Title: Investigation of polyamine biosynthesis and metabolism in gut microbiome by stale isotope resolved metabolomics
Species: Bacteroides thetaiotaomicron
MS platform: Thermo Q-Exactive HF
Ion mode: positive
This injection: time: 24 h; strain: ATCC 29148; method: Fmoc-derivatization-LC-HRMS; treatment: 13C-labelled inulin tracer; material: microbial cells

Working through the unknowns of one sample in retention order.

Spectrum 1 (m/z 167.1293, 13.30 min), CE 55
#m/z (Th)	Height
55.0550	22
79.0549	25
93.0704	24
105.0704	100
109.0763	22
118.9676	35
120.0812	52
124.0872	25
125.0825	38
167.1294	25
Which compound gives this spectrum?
Ion formula C8H15N4+; adduct and structure open. The spectrum may be mixed.
Fragment ions: 55.0550 = C4H7+; 79.0549 = C6H7+; 109.0763 = C6H9N2+; 124.0872 = C6H10N3+; 125.0825 = C5H9N4+; 167.1294 = precursor

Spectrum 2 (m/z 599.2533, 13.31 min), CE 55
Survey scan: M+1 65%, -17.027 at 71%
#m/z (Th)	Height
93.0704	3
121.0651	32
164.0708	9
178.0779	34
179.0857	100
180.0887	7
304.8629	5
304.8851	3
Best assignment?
Best ion formula, uncertain: C38H35N2O5+.
Candidates for C38H31NO5 [M+NH4]+, with the chance of each: O=C(NCCc1ccc(OC(=O)OCC2c3ccccc3-c3ccccc32)cc1)OCC1c2ccccc2-c2ccccc21 (in silico): 13%; other: 87%
Fragment ions: 121.0651 = C8H9O+; 164.0708 = C9H10NO2+; 178.0779 = C14H10+•; 179.0857 = C14H11+

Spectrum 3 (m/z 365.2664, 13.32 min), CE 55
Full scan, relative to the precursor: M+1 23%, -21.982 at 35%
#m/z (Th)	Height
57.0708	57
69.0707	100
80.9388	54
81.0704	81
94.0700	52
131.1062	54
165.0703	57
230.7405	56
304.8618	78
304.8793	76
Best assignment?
Best ion formula, uncertain: C20H38NaO4+. Another ion of the same compound would help confirm this. Much of the strong signal is not assigned to this ion.

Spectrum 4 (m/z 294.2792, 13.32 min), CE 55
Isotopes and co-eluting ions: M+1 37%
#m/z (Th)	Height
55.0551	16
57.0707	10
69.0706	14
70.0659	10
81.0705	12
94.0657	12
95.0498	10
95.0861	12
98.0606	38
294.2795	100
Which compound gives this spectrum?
C19H36NO+; most likely C19H35NO as [M+H]+. No structure assigned.
Fragment ions: 55.0551 = C4H7+; 57.0707 = C4H9+; 69.0706 = C5H9+; 70.0659 = C4H8N+; 81.0705 = C6H9+; 94.0657 = C6H8N+; 95.0498 = C6H7O+; 95.0861 = C7H11+; 98.0606 = C5H8NO+; 294.2795 = precursor

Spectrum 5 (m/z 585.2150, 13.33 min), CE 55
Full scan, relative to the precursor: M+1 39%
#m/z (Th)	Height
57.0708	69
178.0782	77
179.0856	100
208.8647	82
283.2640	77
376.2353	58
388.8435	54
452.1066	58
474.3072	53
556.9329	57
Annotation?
Best ion formula, uncertain: C35H34KN2O4+. Another ion of the same compound would help confirm this. Much of the strong signal is not assigned to this ion.

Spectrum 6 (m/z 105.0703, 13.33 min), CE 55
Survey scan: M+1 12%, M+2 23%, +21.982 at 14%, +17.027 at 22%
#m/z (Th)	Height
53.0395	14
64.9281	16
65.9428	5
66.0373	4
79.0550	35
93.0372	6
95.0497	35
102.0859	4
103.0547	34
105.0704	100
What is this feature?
Ion formula C8H9+; adduct and structure open.

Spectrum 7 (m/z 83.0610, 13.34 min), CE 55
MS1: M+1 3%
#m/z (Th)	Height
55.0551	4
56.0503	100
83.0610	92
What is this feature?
C4H7N2+; most likely C4H6N2 as [M+H]+. No structure assigned.
Candidates for C4H6N2 [M+H]+, with the chance of each: Fomepizole, Cc1cn[nH]c1: 29%; 4-methylimidazole, Cc1cnc[nH]1: 8%; 1-Methylimidazole, Cn1ccnc1: 8%; 2-Methylimidazole, Cc1ncc[nH]1: 4%; other: 51%
Fragment ions: 56.0503 = C3H6N+; 83.0610 = precursor

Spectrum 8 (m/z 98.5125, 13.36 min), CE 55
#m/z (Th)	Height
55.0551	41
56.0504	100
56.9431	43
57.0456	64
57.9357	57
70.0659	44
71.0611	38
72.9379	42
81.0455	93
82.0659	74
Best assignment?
No annotation.

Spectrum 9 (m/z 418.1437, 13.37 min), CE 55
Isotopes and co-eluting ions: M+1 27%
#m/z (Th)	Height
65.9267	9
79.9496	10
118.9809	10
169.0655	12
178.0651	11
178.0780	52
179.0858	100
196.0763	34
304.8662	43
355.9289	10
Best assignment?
C28H20NO3+; most likely C28H19NO3 as [M+H]+. No structure assigned.
Fragment ions: 169.0655 = C12H9O+; 178.0651 = C13H8N+; 178.0780 = C14H10+•; 179.0858 = C14H11+; 196.0763 = C13H10NO+

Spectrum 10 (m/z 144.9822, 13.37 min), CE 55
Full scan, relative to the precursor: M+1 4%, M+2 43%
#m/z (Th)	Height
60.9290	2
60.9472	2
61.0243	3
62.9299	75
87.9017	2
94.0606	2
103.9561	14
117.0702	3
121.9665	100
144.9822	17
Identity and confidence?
Likely inorganic or metal-containing ion. A better scan would help confirm this.

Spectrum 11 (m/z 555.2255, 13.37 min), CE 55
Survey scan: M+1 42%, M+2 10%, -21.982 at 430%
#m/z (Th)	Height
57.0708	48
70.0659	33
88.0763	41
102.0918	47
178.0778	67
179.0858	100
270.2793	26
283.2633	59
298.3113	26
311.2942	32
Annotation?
C34H32N2NaO4+; most likely C34H32N2O4 as [M+Na]+. No structure assigned. Another ion of the same compound would help confirm this.
Fragment ions: 57.0708 = C4H9+; 70.0659 = C4H8N+; 88.0763 = C4H10NO+; 102.0918 = C5H12NO+; 178.0778 = C14H10+•; 179.0858 = C14H11+

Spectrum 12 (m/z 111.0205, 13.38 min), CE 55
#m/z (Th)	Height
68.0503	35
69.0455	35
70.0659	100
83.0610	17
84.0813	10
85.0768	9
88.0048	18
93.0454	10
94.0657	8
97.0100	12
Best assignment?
Unknown.

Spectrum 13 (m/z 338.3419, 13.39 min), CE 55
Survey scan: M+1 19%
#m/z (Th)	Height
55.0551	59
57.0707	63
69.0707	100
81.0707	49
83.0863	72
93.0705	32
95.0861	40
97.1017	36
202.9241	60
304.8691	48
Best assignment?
A weak lead: FA 22:1 amide, C22H43NO, [M+H]+.
Fragment ions: 55.0551 = C4H7+; 57.0707 = C4H9+; 69.0707 = C5H9+; 81.0707 = C6H9+; 83.0863 = C6H11+; 93.0705 = C7H9+; 95.0861 = C7H11+; 97.1017 = C7H13+

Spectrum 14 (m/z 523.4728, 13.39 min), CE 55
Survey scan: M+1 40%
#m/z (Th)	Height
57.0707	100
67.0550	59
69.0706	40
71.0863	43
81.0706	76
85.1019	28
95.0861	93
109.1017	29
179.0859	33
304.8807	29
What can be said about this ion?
C33H63O4+; most likely C33H64O5 as [M+H-H2O]+. No structure assigned. Likely class: Glycerolipids. A better scan would help confirm this.
Fragment ions: 57.0707 = C4H9+; 67.0550 = C5H7+; 69.0706 = C5H9+; 71.0863 = C5H11+; 81.0706 = C6H9+; 85.1019 = C6H13+; 95.0861 = C7H11+; 109.1017 = C8H13+

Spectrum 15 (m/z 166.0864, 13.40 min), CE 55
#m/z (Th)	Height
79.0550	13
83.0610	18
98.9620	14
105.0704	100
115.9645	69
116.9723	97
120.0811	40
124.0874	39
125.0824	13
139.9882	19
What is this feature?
C9H12NO2+; most likely C9H11NO2 as [M+H]+. No structure assigned. The spectrum may be mixed.

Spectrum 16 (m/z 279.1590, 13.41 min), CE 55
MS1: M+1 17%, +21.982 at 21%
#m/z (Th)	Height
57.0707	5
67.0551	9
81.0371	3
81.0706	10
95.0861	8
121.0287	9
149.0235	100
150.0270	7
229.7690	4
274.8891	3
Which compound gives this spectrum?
C16H23O4+; most likely C16H22O4 as [M+H]+. No structure assigned. Likely class: Benzene and substituted derivatives.
Candidates for C16H22O4 [M+H]+, with the chance of each: Dibutyl phthalate, CCCCOC(=O)c1ccccc1C(=O)OCCCC: 30%; Diisobutyl phthalate, CC(C)COC(=O)c1ccccc1C(=O)OCC(C)C: 8%; other: 62%
Fragment ions: 57.0707 = C4H9+; 67.0551 = C5H7+; 81.0706 = C6H9+; 95.0861 = C7H11+; 121.0287 = C7H5O2+; 149.0235 = C8H5O3+

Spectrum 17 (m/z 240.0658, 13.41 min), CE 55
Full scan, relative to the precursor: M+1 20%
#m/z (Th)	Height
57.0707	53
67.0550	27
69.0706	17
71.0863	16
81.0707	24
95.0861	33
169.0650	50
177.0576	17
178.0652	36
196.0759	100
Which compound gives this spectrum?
C14H10NO3+; most likely C14H9NO3 as [M+H]+. No structure assigned.

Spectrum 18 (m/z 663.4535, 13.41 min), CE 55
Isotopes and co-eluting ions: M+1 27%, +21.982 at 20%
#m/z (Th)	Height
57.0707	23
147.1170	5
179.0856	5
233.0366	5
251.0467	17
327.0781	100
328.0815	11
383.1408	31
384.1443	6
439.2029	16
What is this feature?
C42H64O4P+; most likely C42H63O4P as [M+H]+. No structure assigned.

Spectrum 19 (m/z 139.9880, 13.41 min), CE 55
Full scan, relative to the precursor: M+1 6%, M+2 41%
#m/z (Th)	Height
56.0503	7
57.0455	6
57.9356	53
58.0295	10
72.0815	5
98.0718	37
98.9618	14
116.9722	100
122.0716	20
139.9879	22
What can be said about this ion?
Unassigned.

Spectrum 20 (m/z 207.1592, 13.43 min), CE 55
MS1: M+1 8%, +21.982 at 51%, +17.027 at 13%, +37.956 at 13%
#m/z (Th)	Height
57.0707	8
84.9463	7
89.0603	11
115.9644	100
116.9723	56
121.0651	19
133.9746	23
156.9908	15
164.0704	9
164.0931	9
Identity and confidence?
Best ion formula, uncertain: C10H23O4+. The call may need more than this one scan. Much of the strong signal is not assigned to this ion.

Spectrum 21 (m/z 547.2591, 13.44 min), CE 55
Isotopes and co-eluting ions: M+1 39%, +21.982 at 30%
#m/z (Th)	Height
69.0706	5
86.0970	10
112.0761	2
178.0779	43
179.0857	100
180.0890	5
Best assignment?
Best ion formula, uncertain: C35H35N2O4+.
Fragment ions: 69.0706 = C5H9+; 86.0970 = C5H12N+; 178.0779 = C14H10+•; 179.0857 = C14H11+

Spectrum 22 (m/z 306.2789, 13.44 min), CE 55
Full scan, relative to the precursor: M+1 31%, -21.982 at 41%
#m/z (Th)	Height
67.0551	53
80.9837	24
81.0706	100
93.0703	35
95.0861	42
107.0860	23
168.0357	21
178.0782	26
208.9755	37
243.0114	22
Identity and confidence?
Best ion formula, uncertain: C20H36NO+.
Fragment ions: 67.0551 = C5H7+; 81.0706 = C6H9+; 93.0703 = C7H9+; 95.0861 = C7H11+; 107.0860 = C8H11+

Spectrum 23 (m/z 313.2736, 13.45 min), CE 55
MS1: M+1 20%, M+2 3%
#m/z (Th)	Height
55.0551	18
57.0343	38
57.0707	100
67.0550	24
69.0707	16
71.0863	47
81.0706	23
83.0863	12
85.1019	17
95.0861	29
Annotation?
A weak lead: MG 16:0, C19H38O4, [M+H-H2O]+.
Fragment ions: 55.0551 = C4H7+; 57.0343 = C3H5O+; 57.0707 = C4H9+; 67.0550 = C5H7+; 69.0707 = C5H9+; 71.0863 = C5H11+; 81.0706 = C6H9+; 83.0863 = C6H11+; 85.1019 = C6H13+; 95.0861 = C7H11+

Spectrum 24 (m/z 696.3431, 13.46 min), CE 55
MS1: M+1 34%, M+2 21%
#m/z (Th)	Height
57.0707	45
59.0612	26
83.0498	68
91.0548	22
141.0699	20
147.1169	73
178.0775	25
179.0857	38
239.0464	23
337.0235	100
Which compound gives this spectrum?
Fragments with one fitting formula: 91.0548 C7H7+, 83.0498 C5H7O+. Commonly read as 91.0548 (benzyl or tropylium), though other structures fit.

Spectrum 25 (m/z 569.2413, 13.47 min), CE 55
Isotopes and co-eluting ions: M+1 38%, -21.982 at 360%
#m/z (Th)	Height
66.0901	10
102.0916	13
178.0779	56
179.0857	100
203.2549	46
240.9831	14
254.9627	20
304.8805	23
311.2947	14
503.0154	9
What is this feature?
C35H34N2NaO4+; most likely C35H34N2O4 as [M+Na]+. No structure assigned. Another ion of the same compound would help confirm this.
Fragment ions: 102.0916 = C5H12NO+; 178.0779 = C14H10+•; 179.0857 = C14H11+

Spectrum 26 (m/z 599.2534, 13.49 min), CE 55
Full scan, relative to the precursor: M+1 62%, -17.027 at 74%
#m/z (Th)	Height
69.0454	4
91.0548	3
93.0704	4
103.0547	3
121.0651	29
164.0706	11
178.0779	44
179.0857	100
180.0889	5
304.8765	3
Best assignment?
Best ion formula, uncertain: C38H35N2O5+.
Candidates for C38H31NO5 [M+NH4]+, with the chance of each: O=C(NCCc1ccc(OC(=O)OCC2c3ccccc3-c3ccccc32)cc1)OCC1c2ccccc2-c2ccccc21 (in silico): 13%; other: 87%
Fragment ions: 121.0651 = C8H9O+; 164.0706 = C9H10NO2+; 178.0779 = C14H10+•; 179.0857 = C14H11+

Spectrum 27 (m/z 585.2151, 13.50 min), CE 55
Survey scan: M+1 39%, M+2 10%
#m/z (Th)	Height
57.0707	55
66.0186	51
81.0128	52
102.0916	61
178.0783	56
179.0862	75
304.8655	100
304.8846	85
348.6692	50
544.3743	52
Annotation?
Best ion formula, uncertain: C35H34KN2O4+. Another ion of the same compound would help confirm this. Much of the strong signal is not assigned to this ion.

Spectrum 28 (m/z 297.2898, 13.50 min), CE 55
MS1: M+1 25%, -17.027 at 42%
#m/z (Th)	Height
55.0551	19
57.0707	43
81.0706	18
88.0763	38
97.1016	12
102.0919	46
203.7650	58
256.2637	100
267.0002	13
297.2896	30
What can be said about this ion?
Best ion formula, uncertain: C18H37N2O+. Another ion of the same compound would help confirm this.
Fragment ions: 55.0551 = C4H7+; 57.0707 = C4H9+; 81.0706 = C6H9+; 88.0763 = C4H10NO+; 97.1016 = C7H13+; 102.0919 = C5H12NO+; 256.2637 = C16H34NO+; 297.2896 = precursor

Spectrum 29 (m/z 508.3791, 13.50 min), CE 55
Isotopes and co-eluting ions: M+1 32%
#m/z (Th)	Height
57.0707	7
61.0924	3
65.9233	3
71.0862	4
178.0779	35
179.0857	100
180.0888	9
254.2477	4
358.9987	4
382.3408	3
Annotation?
Best ion formula, uncertain: C33H50NO3+.
Fragment ions: 57.0707 = C4H9+; 178.0779 = C14H10+•; 179.0857 = C14H11+

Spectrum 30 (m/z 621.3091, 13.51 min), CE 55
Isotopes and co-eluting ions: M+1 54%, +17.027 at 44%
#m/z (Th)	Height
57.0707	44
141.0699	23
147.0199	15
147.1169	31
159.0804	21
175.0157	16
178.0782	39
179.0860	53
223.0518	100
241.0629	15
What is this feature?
C33H51O7P2+; most likely C33H50O7P2 as [M+H]+. No structure assigned.
Candidates for C33H50O7P2 [M+H]+, with the chance of each: CC(C)(C)c1ccc(OP2OCC3(CO2)COP(=O)(Oc2ccc(C(C)(C)C)cc2C(C)(C)C)OC3)c(C(C)(C)C)c1: 17%; CC(C)(C)c1ccc(OP2(=O)OCC3(CO2)COP(=O)(c2ccc(C(C)(C)C)cc2C(C)(C)C)OC3)c(C(C)(C)C)c1 (in silico): 3%; other: 80%
Fragment ions: 57.0707 = C4H9+; 141.0699 = C11H9+; 147.1169 = C11H15+; 159.0804 = C11H11O+; 175.0157 = C6H8O4P+; 178.0782 = C14H10+•; 179.0860 = C14H11+; 223.0518 = C11H12O3P+; 241.0629 = C11H14O4P+

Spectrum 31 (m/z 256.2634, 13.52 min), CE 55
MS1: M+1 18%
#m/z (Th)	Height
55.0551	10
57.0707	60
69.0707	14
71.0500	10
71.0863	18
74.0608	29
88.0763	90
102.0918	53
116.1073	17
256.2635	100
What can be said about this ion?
[M+H]+ of C16H33NO; probably Palmitamide, CCCCCCCCCCCCCCCC(N)=O or a near isomer. Likely class: Fatty Acyls.
Candidates for C16H33NO [M+H]+, with the chance of each: Palmitamide, CCCCCCCCCCCCCCCC(N)=O: 88%; other: 12%
Fragment ions: 55.0551 = C4H7+; 57.0707 = C4H9+; 69.0707 = C5H9+; 71.0500 = C4H7O+; 71.0863 = C5H11+; 74.0608 = C3H8NO+; 88.0763 = C4H10NO+; 102.0918 = C5H12NO+; 116.1073 = C6H14NO+; 256.2635 = precursor

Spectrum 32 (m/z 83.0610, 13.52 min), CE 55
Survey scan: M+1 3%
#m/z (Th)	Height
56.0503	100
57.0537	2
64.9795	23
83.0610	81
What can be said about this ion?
C4H7N2+; most likely C4H6N2 as [M+H]+. No structure assigned.
Candidates for C4H6N2 [M+H]+, with the chance of each: Fomepizole, Cc1cn[nH]c1: 29%; 4-methylimidazole, Cc1cnc[nH]1: 8%; 1-Methylimidazole, Cn1ccnc1: 8%; 2-Methylimidazole, Cc1ncc[nH]1: 4%; other: 51%
Fragment ions: 56.0503 = C3H6N+; 83.0610 = precursor

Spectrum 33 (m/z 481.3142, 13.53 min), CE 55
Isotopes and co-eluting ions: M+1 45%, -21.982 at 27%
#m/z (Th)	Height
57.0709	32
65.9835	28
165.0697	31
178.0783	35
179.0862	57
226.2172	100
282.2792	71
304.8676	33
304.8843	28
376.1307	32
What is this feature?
Ion formula C25H46NaO7+; adduct and structure open. Another ion of the same compound would help confirm this. Much of the strong signal is not assigned to this ion.

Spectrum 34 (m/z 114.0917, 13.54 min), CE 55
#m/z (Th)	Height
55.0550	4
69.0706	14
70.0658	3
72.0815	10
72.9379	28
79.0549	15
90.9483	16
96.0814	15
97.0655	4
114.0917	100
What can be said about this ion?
Ion formula C6H12NO+; adduct and structure open. The spectrum may be mixed.
Fragment ions: 55.0550 = C4H7+; 69.0706 = C5H9+; 70.0658 = C4H8N+; 72.0815 = C4H10N+; 79.0549 = C6H7+; 96.0814 = C6H10N+; 97.0655 = C6H9O+; 114.0917 = precursor
